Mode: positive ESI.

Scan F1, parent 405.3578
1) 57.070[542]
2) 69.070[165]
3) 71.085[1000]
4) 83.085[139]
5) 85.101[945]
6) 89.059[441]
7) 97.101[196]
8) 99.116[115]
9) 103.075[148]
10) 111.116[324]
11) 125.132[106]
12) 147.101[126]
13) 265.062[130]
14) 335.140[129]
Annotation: C23H49O5+; most likely C23H48O5 as [M+H]+. No structure assigned. It comes off at 636 s.
Annotated peaks: m/z 147.101 C7H15O3+ | m/z 125.132 C9H17+ | m/z 111.116 C8H15+ | m/z 103.075 C5H11O2+ | m/z 99.116 C7H15+ | m/z 97.101 C7H13+ | m/z 85.101 C6H13+ | m/z 83.085 C6H11+ | m/z 71.085 C5H11+ | m/z 69.070 C5H9+ | m/z 57.070 C4H9+

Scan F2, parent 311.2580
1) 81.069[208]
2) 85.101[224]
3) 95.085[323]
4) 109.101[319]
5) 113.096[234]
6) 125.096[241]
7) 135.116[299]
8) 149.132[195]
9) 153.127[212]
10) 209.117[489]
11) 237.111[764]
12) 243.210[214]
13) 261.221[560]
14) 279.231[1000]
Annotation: Tentatively the lipid FA 18:2;O methyl ester (C19H34O3, [M+H]+). It comes off at 577 s.
Annotated peaks: m/z 279.231 C18H31O2+ (CH4O lost) | m/z 261.221 C18H29O+ (CH6O2 lost) | m/z 243.210 C18H27+ (CH8O3 lost) | m/z 153.127 C10H17O+ | m/z 149.132 C11H17+ | m/z 135.116 C10H15+ | m/z 125.096 C8H13O+ | m/z 113.096 C7H13O+ | m/z 109.101 C8H13+ | m/z 95.085 C7H11+ | m/z 85.101 C6H13+ | m/z 81.069 C6H9+

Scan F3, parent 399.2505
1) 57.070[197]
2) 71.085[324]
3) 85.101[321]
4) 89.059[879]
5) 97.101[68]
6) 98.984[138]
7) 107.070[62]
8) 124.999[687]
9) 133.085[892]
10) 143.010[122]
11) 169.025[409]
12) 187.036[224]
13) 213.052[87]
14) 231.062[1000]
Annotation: [M+H]+ of C18H39O7P; a weak lead is 2-[2-(2-dodecoxyethoxy)ethoxy]ethyl dihydrogen phosphate, CCCCCCCCCCCCOCCOCCOCCOP(=O)(O)O or something close to it. Class: Organic phosphoric acids and derivatives. It comes off at 572 s.
Annotated peaks: m/z 231.062 C6H16O7P+ | m/z 213.052 C6H14O6P+ | m/z 187.036 C4H12O6P+ | m/z 169.025 C4H10O5P+ | m/z 143.010 C2H8O5P+ | m/z 124.999 C2H6O4P+ | m/z 107.070 C4H11O3+ | m/z 98.984 H4O4P+ | m/z 97.101 C7H13+ | m/z 89.059 C4H9O2+ | m/z 85.101 C6H13+ | m/z 71.085 C5H11+ | m/z 57.070 C4H9+
Structure candidates for C18H39O7P [M+H]+, most likely first: 0.39 2-[2-(2-dodecoxyethoxy)ethoxy]ethyl dihydrogen phosphate, CCCCCCCCCCCCOCCOCCOCCOP(=O)(O)O | 0.61 other

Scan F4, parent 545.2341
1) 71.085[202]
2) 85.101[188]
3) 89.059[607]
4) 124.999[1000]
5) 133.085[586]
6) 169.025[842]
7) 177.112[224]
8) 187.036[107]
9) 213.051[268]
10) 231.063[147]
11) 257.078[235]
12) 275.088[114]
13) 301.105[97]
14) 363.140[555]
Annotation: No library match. Candidate ion formulas, none certain: C27H38NaO10+, score 0.11. Small ions: 89.059 C4H9O2+, 85.101 C6H13+, 71.085 C5H11+. It comes off at 597 s.

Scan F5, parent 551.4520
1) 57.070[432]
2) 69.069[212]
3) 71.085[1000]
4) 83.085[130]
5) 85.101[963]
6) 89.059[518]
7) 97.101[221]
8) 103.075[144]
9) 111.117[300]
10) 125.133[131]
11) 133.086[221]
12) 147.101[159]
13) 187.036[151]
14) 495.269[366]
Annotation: C30H63O8+; most likely C30H62O8 as [M+H]+. No structure assigned. Class: Organooxygen compounds. It comes off at 642 s.
Annotated peaks: m/z 147.101 C7H15O3+ | m/z 125.133 C9H17+ | m/z 111.117 C8H15+ | m/z 103.075 C5H11O2+ | m/z 97.101 C7H13+ | m/z 85.101 C6H13+ | m/z 83.085 C6H11+ | m/z 71.085 C5H11+ | m/z 69.069 C5H9+ | m/z 57.070 C4H9+
Structure candidates for C30H62O8 [M+H]+, most likely first: 0.24 CCCCCCCCCCCCCOCC(C)OCC(C)OCC(C)OCCOCCOCCOCCO | 0.14 CCCCCCCCCCCCOCC(C)OCC(C)OCC(C)OCC(C)OCCOCCOCCO | 0.09 CCCCCCCCCCCCCCOCC(C)OCC(C)OCCOCCOCCOCCOCCO | 0.05 CCCCCCCCCCCCCCCOCC(C)OCCOCCOCCOCCOCCOCCO | 0.05 CCCCCCCCCCCCCCCCOCCOCCOCCOCCOCCOCCOCCO | 0.43 other

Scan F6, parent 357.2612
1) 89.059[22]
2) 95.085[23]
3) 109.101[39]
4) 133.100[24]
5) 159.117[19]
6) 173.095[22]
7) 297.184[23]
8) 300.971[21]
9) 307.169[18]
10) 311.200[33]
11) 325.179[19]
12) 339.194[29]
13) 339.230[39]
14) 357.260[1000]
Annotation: Tentative composition C18H38NaO5+. Another ion of the same compound would help confirm this. It comes off at 570 s.

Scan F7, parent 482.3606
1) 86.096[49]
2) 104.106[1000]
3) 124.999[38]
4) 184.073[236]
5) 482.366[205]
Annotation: Likely the lipid LPC O-16:0 (C24H52NO6P, [M+H]+). It comes off at 570 s.
Annotated peaks: m/z 184.073 C5H15NO4P+ | m/z 104.106 C5H14NO+ | m/z 86.096 C5H12N+

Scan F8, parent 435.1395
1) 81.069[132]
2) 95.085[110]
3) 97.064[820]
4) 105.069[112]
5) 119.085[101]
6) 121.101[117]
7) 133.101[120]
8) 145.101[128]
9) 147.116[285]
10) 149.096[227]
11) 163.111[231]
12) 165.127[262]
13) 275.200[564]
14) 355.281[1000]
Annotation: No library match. No confident formula. Small ions: 165.127 C11H17O+, 163.111 C11H15O+, 149.096 C10H13O+, 147.116 C11H15+, 145.101 C11H13+, 121.101 C9H13+, 119.085 C9H11+, 105.069 C8H9+, 97.064 C6H9O+, 95.085 C7H11+, 81.069 C6H9+. It comes off at 580 s.

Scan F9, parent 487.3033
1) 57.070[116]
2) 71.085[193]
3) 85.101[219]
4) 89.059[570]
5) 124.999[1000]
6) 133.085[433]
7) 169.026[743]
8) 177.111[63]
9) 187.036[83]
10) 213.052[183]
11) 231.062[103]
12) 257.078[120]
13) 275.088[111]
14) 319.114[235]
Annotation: [M+H]+ of C22H47O9P; a weak lead is CCCCCCCCCCCCOCCOCCOCCOCCOCCOP(=O)(O)O or something close to it. Class: Organic phosphoric acids and derivatives. It comes off at 578 s.
Annotated peaks: m/z 319.114 C10H24O9P+ | m/z 275.088 C8H20O8P+ | m/z 257.078 C8H18O7P+ | m/z 231.062 C6H16O7P+ | m/z 213.052 C6H14O6P+ | m/z 187.036 C4H12O6P+ | m/z 177.111 C8H17O4+ | m/z 169.026 C4H10O5P+ | m/z 124.999 C2H6O4P+ | m/z 89.059 C4H9O2+ | m/z 85.101 C6H13+ | m/z 71.085 C5H11+ | m/z 57.070 C4H9+
Structure candidates for C22H47O9P [M+H]+, most likely first: 0.66 CCCCCCCCCCCCOCCOCCOCCOCCOCCOP(=O)(O)O | 0.34 other

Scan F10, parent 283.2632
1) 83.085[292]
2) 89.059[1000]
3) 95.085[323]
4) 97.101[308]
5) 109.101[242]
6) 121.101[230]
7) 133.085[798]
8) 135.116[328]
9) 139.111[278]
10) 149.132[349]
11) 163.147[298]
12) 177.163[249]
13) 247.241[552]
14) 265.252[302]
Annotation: C18H35O2+; most likely C18H34O2 as [M+H]+. No structure assigned. It comes off at 590 s.
Annotated peaks: m/z 265.252 C18H33O+ (H2O lost) | m/z 247.241 C18H31+ (2 H2O lost) | m/z 149.132 C11H17+ | m/z 139.111 C9H15O+ | m/z 135.116 C10H15+ | m/z 121.101 C9H13+ | m/z 109.101 C8H13+ | m/z 97.101 C7H13+ | m/z 95.085 C7H11+ | m/z 83.085 C6H11+

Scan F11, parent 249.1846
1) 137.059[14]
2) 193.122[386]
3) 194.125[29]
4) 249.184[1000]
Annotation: [M+H]+ of C16H24O2, probably 3',5'-Bis(tert-butyl)-4'-hydroxyacetophenone, CC(=O)c1cc(C(C)(C)C)c(O)c(C(C)(C)C)c1. It comes off at 563 s.
Annotated peaks: m/z 249.184 C16H25O2+ precursor | m/z 193.122 C12H17O2+ (*c1cc(C(C)=O)cc(C(C)(C)C)c1O)
Structure candidates for C16H24O2 [M+H]+, most likely first: 0.86 3',5'-Bis(tert-butyl)-4'-hydroxyacetophenone, CC(=O)c1cc(C(C)(C)C)c(O)c(C(C)(C)C)c1 | 0.04 1-(3,5-dibutyl-4-hydroxyphenyl)ethanone, CCCCc1cc(C(C)=O)cc(CCCC)c1O | 0.10 other

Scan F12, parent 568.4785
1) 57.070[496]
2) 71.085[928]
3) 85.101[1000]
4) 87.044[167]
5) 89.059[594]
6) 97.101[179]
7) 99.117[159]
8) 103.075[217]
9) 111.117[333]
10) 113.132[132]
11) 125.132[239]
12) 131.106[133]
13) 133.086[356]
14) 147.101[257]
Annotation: C30H66NO8+; most likely C30H62O8 as [M+NH4]+. No structure assigned. Class: Organooxygen compounds. It comes off at 642 s.
Annotated peaks: m/z 147.101 C7H15O3+ | m/z 131.106 C7H15O2+ | m/z 125.132 C9H17+ | m/z 113.132 C8H17+ | m/z 111.117 C8H15+ | m/z 103.075 C5H11O2+ | m/z 99.117 C7H15+ | m/z 97.101 C7H13+ | m/z 87.044 C4H7O2+ | m/z 85.101 C6H13+ | m/z 71.085 C5H11+ | m/z 57.070 C4H9+
Structure candidates for C30H62O8 [M+NH4]+, most likely first: 0.20 CCCCCCCCCCCCCOCC(C)OCC(C)OCC(C)OCCOCCOCCOCCO | 0.05 CCCCCCCCCCCCCOCCOCCOCCOCCOCCOCCOCCOC(C)C | 0.75 other

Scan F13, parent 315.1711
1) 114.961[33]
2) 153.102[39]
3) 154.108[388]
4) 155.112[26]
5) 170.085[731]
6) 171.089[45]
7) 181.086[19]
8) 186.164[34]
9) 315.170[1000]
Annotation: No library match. No confident formula. Small ions: 154.108 C6H12N5+, 153.102 C8H13N2O+. It comes off at 558 s.

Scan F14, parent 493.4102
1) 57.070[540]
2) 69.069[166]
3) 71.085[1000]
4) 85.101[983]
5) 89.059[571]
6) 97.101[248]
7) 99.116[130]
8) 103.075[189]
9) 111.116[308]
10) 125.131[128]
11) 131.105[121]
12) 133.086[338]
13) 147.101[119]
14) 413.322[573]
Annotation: Tentative composition C27H57O7+. It comes off at 632 s.
Annotated peaks: m/z 147.101 C7H15O3+ | m/z 131.105 C7H15O2+ | m/z 111.116 C8H15+ | m/z 103.075 C5H11O2+ | m/z 99.116 C7H15+ | m/z 97.101 C7H13+ | m/z 85.101 C6H13+ | m/z 71.085 C5H11+ | m/z 69.069 C5H9+ | m/z 57.070 C4H9+
Structure candidates for C27H56O7 [M+H]+, most likely first: 0.30 CCCCCCCCCCCCOCC(C)OCC(C)OCC(C)OCCOCCOCCO | 0.05 CCCCCCCCCCCCCOCC(C)OCC(C)OCCOCCOCCOCCO | 0.65 other

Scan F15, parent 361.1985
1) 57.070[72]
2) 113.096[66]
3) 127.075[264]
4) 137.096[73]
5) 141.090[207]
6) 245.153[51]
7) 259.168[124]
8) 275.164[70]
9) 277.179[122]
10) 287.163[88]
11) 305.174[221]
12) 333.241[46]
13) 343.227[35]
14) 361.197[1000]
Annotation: Tentative composition C19H30NaO5+. It comes off at 565 s.
Annotated peaks: m/z 361.197 C19H30NaO5+ precursor | m/z 305.174 C18H25O4+ (CH5NaO lost) | m/z 287.163 C18H23O3+ (CH7NaO2 lost) | m/z 277.179 C17H25O3+ (C2H5NaO2 lost) | m/z 275.164 C17H23O3+ (C2H7NaO2 lost) | m/z 259.168 C17H23O2+ | m/z 245.153 C16H21O2+ | m/z 141.090 C8H13O2+ | m/z 137.096 C9H13O+ | m/z 127.075 C7H11O2+ | m/z 113.096 C7H13O+ | m/z 57.070 C4H9+

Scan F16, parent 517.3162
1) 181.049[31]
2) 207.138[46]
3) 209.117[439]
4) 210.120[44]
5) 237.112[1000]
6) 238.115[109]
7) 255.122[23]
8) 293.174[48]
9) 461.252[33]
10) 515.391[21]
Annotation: C30H45O7+; most likely C30H44O7 as [M+H]+. No structure assigned. It comes off at 629 s.
Annotated peaks: m/z 293.174 C17H25O4+ | m/z 237.112 C13H17O4+ | m/z 209.117 C12H17O3+ | m/z 207.138 C13H19O2+

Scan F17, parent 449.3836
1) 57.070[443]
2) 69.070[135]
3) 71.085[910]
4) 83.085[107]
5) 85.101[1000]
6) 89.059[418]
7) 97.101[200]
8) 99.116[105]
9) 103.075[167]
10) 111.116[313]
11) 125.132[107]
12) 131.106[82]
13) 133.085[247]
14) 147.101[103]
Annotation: Tentative composition C25H53O6+. It comes off at 634 s.
Annotated peaks: m/z 147.101 C7H15O3+ | m/z 131.106 C7H15O2+ | m/z 125.132 C9H17+ | m/z 111.116 C8H15+ | m/z 103.075 C5H11O2+ | m/z 99.116 C7H15+ | m/z 97.101 C7H13+ | m/z 85.101 C6H13+ | m/z 83.085 C6H11+ | m/z 71.085 C5H11+ | m/z 69.070 C5H9+ | m/z 57.070 C4H9+
Structure candidates for C25H52O6 [M+H]+, most likely first: 0.10 CCCCCCCCCCCCCOCC(C)OCC(C)OCCOCCOCCO | 0.06 CCCCCCCCCCCCOCC(C)OCC(C)OCC(C)OCCOCCO | 0.84 other

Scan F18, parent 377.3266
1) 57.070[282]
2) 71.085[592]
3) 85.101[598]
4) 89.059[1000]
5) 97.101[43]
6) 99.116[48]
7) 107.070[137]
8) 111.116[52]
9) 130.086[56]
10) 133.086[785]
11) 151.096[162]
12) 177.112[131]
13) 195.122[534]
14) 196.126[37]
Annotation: [M+H]+ of C21H44O5; a weak lead is 2-[2-[2-(2-tridecoxyethoxy)ethoxy]ethoxy]ethanol, CCCCCCCCCCCCCOCCOCCOCCOCCO or something close to it. Class: Organooxygen compounds. It comes off at 606 s.
Annotated peaks: m/z 195.122 C8H19O5+ | m/z 151.096 C6H15O4+ | m/z 111.116 C8H15+ | m/z 107.070 C4H11O3+ | m/z 99.116 C7H15+ | m/z 97.101 C7H13+ | m/z 85.101 C6H13+ | m/z 71.085 C5H11+ | m/z 57.070 C4H9+
Structure candidates for C21H44O5 [M+H]+, most likely first: 0.58 2-[2-[2-(2-tridecoxyethoxy)ethoxy]ethoxy]ethanol, CCCCCCCCCCCCCOCCOCCOCCOCCO | 0.42 other

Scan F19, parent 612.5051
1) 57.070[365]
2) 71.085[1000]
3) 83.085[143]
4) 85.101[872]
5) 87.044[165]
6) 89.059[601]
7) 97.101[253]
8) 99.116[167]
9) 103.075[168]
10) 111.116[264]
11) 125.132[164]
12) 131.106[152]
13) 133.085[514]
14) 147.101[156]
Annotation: [M+NH4]+ of C32H66O9; a weak lead is CCCCCCCCCCCCCCCCOCCOCCOCCOCCOCCOCCOCCOCCO or something close to it. Class: Organooxygen compounds. It comes off at 640 s.
Annotated peaks: m/z 147.101 C7H15O3+ | m/z 131.106 C7H15O2+ | m/z 125.132 C9H17+ | m/z 111.116 C8H15+ | m/z 103.075 C5H11O2+ | m/z 99.116 C7H15+ | m/z 97.101 C7H13+ | m/z 87.044 C4H7O2+ | m/z 85.101 C6H13+ | m/z 83.085 C6H11+ | m/z 71.085 C5H11+ | m/z 57.070 C4H9+
Structure candidates for C32H66O9 [M+NH4]+, most likely first: 0.16 CCCCCCCCCCCCCOCC(C)OCC(C)OCC(C)OCCOCCOCCOCCOCCO | 0.10 CCCCCCCCCCCCCOCCOCCOCCOCCOCCOCCOCCOCCOC(C)C | 0.06 CCCCCCCCCCCCCCCCOCCOCCOCCOCCOCCOCCOCCOCCO | 0.68 other

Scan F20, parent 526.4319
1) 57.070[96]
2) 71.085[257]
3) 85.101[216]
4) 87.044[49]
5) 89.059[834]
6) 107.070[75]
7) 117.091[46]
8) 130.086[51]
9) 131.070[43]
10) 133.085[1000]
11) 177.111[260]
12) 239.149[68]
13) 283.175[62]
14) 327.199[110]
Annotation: [M+NH4]+ of C27H56O8; a weak lead is CCCCCCCCCCCCCOCCOCCOCCOCCOCCOCCOCCO or something close to it. Class: Organooxygen compounds. It comes off at 604 s.
Annotated peaks: m/z 327.199 C14H31O8+ | m/z 283.175 C12H27O7+ | m/z 131.070 C6H11O3+ | m/z 117.091 C6H13O2+ | m/z 107.070 C4H11O3+ | m/z 87.044 C4H7O2+ | m/z 85.101 C6H13+ | m/z 71.085 C5H11+ | m/z 57.070 C4H9+
Structure candidates for C27H56O8 [M+NH4]+, most likely first: 0.40 CCCCCCCCCCCCCOCCOCCOCCOCCOCCOCCOCCO | 0.04 CC(C)CCCCCCCCCCOCCOCCOCCOCCOCCOCCOCCO | 0.56 other

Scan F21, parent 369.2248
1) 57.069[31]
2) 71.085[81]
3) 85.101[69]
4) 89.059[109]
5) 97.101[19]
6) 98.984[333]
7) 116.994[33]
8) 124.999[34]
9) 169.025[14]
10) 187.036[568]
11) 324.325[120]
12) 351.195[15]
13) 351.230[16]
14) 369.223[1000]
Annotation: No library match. Candidate ion formulas, none certain: C18H34NaO6+, score 0.09. Small ions: 89.059 C4H9O2+, 85.101 C6H13+, 71.085 C5H11+, 57.069 C4H9+. It comes off at 578 s.

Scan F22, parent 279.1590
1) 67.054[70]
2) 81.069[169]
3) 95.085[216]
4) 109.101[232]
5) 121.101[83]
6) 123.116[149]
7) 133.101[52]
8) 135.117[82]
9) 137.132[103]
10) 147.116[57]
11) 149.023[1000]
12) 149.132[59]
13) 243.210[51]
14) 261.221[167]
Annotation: C16H23O4+; most likely C16H22O4 as [M+H]+. No structure assigned. This scan alone may not settle the call. It comes off at 585 s.
Annotated peaks: m/z 149.132 C11H17+ | m/z 149.023 C8H5O3+ | m/z 147.116 C11H15+ | m/z 137.132 C10H17+ | m/z 135.117 C10H15+ | m/z 123.116 C9H15+ | m/z 121.101 C9H13+ | m/z 109.101 C8H13+ | m/z 95.085 C7H11+ | m/z 81.069 C6H9+ | m/z 67.054 C5H7+

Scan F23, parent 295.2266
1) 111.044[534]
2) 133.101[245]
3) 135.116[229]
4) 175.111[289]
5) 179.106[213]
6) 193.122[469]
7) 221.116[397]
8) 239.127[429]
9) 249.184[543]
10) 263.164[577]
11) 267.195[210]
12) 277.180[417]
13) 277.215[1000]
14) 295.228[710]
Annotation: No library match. No confident formula. Losses from the precursor: H2O to 277.215, C2H4 to 267.195, C2H6O to 249.184. Small ions: 135.116 C10H15+, 111.044 C6H7O2+. It comes off at 571 s.

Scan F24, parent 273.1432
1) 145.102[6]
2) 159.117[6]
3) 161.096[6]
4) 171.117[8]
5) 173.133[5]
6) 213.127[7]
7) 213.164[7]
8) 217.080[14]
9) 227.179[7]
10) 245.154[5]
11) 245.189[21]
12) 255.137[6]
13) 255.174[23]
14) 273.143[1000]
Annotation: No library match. No confident formula. Losses from the precursor: C4H8 to 217.080. Small ions: 171.117 C13H15+. It comes off at 580 s.

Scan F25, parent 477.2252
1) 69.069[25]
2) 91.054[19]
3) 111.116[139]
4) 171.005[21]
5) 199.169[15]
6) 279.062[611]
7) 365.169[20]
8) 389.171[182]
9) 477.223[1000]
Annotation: [M+Na]+ of C27H34O6; a weak lead is CC(C)C(=O)OCC(C)(C)C(OC(=O)c1ccccc1C(=O)OCc1ccccc1)C(C)C or something close to it. Class: Benzene and substituted derivatives. It comes off at 625 s.
Annotated peaks: m/z 477.223 C27H34NaO6+ precursor | m/z 389.171 C23H26NaO4+ (C4H8O2 lost) | m/z 279.062 C15H12NaO4+ | m/z 111.116 C8H15+ | m/z 69.069 C5H9+
Structure candidates for C27H34O6 [M+Na]+, most likely first: 0.56 CC(C)C(=O)OCC(C)(C)C(OC(=O)c1ccccc1C(=O)OCc1ccccc1)C(C)C | 0.08 CCCC(=O)OCC(C)(C)C(OC(=O)c1ccccc1C(=O)OCc1ccccc1)C(C)C | 0.03 CC(C)C(=O)OC(C(C)C)C(C)(C)COC(=O)c1ccccc1C(=O)OCc1ccccc1 (in silico) | 0.33 other

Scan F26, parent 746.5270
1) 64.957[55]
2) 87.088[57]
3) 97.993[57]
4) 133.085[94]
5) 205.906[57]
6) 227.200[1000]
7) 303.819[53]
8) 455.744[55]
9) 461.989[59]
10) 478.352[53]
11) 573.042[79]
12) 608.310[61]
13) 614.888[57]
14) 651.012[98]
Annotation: Tentative composition C36H76NO14+. It comes off at 583 s.
Annotated peaks: m/z 227.200 C14H27O2+

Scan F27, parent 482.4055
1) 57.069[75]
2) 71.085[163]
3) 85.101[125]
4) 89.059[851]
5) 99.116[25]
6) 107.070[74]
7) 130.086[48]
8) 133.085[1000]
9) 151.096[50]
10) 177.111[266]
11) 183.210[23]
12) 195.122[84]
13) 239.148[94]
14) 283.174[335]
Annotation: C25H56NO7+; most likely C25H52O7 as [M+NH4]+. No structure assigned. Class: Organooxygen compounds. It comes off at 616 s.
Annotated peaks: m/z 283.174 C12H27O7+ | m/z 239.148 C10H23O6+ | m/z 195.122 C8H19O5+ | m/z 151.096 C6H15O4+ | m/z 107.070 C4H11O3+ | m/z 85.101 C6H13+ | m/z 71.085 C5H11+ | m/z 57.069 C4H9+
Structure candidates for C25H52O7 [M+NH4]+, most likely first: 0.27 CCCCCCCCCCCCCOCCOCCOCCOCCOCCOCCO | 0.08 CCCCCCCCCCCC(C)OCCOCCOCCOCCOCCOCCO (in silico) | 0.65 other

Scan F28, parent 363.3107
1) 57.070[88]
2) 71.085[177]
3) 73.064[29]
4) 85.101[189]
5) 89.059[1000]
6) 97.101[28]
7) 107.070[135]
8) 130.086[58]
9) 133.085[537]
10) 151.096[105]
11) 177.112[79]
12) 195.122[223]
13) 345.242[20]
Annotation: [M+H]+ of C20H42O5; a weak lead is 3,6,9,12-Tetraoxatetracosan-1-ol, CCCCCCCCCCCCOCCOCCOCCOCCO or something close to it. Class: Organooxygen compounds. It comes off at 611 s.
Annotated peaks: m/z 195.122 C8H19O5+ | m/z 151.096 C6H15O4+ | m/z 107.070 C4H11O3+ | m/z 85.101 C6H13+ | m/z 71.085 C5H11+ | m/z 57.070 C4H9+
Structure candidates for C20H42O5 [M+H]+, most likely first: 0.56 3,6,9,12-Tetraoxatetracosan-1-ol, CCCCCCCCCCCCOCCOCCOCCOCCO | 0.44 other

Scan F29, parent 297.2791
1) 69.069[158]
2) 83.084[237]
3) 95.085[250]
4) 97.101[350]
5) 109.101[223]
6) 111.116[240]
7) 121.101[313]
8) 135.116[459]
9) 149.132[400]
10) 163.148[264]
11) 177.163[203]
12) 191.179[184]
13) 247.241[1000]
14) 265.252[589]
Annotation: C19H37O2+; most likely C19H36O2 as [M+H]+. No structure assigned. Class: Fatty Acyls. It comes off at 637 s.
Annotated peaks: m/z 265.252 C18H33O+ (CH4O lost) | m/z 247.241 C18H31+ (CH6O2 lost) | m/z 163.148 C12H19+ | m/z 149.132 C11H17+ | m/z 135.116 C10H15+ | m/z 121.101 C9H13+ | m/z 111.116 C8H15+ | m/z 109.101 C8H13+ | m/z 97.101 C7H13+ | m/z 95.085 C7H11+ | m/z 69.069 C5H9+

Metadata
Source given for the study: environmental samples
MS platform: LTQ Orbitrap Elite
Extract: PPL solid-phase extraction
Material: seawater or river water
Method: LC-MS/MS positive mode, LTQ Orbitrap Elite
Latitude and longitude as deposited: 32.87 N, 117.26 W
Setting: surf zone
Dataset: IB2020 Ocean-Air transport Non-targted MS/MS pos mode (partial)
